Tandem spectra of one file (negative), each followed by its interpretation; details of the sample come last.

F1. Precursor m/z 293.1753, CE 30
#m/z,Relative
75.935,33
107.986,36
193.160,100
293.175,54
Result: Ion C17H25O4-, likely [M-H]- of C17H26O4; structure open. RT = 18.3 min.
Annotated peaks: m/z 193.160 C13H21O-; m/z 293.175 C17H25O4- (precursor)

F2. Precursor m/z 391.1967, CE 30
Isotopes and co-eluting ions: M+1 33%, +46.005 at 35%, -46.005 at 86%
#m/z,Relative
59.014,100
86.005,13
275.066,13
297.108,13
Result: Tentative composition C18H31O9-. This scan alone may not settle the call. RT = 18.3 min.
Annotated peaks: m/z 59.014 C2H3O2-

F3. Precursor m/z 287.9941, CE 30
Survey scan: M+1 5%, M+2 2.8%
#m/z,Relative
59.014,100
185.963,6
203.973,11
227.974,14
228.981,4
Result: Ranked ion formulas (unconfirmed): C6H11NO8PS- (score 0.13, explains 82%). Mass differences fit C2H4O2 to 227.974. RT = 18.3 min

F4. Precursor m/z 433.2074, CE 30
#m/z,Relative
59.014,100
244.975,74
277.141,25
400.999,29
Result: Tentative composition C20H33O10-. Much of the strong signal is not assigned to this ion. The spectrum may be mixed. RT = 18.3 min

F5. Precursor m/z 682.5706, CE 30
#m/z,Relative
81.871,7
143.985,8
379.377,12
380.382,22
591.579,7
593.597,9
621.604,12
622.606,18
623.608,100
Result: Likely inorganic or metal-containing ion. The spectrum may be mixed. RT = 18.3 min

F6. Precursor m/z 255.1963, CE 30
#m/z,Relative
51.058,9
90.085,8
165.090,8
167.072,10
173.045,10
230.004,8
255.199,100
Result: Tentative composition C15H27O3-. The spectrum may be mixed. RT = 18.3 min

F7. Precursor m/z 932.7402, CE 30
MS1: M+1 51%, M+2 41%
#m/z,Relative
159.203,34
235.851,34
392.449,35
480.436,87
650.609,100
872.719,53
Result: Likely the lipid HexCer 44:0;O4 (C50H99NO10, [M+CH3COO]-). RT = 18.3 min

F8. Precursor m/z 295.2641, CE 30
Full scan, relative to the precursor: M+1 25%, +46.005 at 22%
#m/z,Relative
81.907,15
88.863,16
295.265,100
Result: Tentative composition C19H35O2-. May be an in-source fragment. RT = 18.3 min

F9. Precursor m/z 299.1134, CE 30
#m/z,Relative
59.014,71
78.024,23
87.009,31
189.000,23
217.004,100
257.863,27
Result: Tentative composition C14H19O7-. This scan alone may not settle the call. The spectrum may be mixed. RT = 18.3 min

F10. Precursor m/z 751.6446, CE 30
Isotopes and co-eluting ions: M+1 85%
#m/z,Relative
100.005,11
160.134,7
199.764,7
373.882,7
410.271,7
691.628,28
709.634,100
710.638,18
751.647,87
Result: Tentative composition C46H87O7-. This scan alone may not settle the call. RT = 18.3 min.
Annotated peaks: m/z 709.634 C44H85O6- (loss of C2H2O); m/z 751.647 C46H87O7- (precursor)

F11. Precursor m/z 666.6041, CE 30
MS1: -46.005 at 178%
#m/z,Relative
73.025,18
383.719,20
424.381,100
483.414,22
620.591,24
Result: Tentative composition C41H80NO5-. RT = 18.3 min

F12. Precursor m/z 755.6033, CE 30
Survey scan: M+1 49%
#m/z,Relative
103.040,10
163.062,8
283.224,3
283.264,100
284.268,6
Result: Tentative composition C44H83O9-. This scan alone may not settle the call. RT = 18.3 min.
Annotated peaks: m/z 103.040 C4H7O3-; m/z 163.062 C6H11O5-; m/z 283.264 C18H35O2-

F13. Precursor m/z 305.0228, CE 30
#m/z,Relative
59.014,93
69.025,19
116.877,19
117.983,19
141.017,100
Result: Probably not a sample metabolite as such: salt cluster ion, C8H12O8Na3-. This scan alone may not settle the call. RT = 18.3 min

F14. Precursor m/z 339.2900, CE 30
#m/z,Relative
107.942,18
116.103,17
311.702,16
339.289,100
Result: Tentative composition C21H39O3-. RT = 18.3 min

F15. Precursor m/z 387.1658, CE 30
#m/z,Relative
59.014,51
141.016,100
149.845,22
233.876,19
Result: Ion formula C18H27O9-; adduct and structure open. This scan alone may not settle the call. Much of the strong signal is not assigned to this ion. The spectrum may be mixed. RT = 18.3 min

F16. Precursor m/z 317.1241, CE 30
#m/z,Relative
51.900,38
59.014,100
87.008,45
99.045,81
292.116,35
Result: Tentative composition C14H21O8-. The spectrum may be mixed. RT = 18.3 min.
Annotated peaks: m/z 59.014 C2H3O2-; m/z 87.008 C3H3O3-; m/z 99.045 C5H7O2-

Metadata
Instrument: Thermo Orbitrap ID-X Tribrid
Method: negative mode lipidomics, C18
Run type: pooled QC
Sample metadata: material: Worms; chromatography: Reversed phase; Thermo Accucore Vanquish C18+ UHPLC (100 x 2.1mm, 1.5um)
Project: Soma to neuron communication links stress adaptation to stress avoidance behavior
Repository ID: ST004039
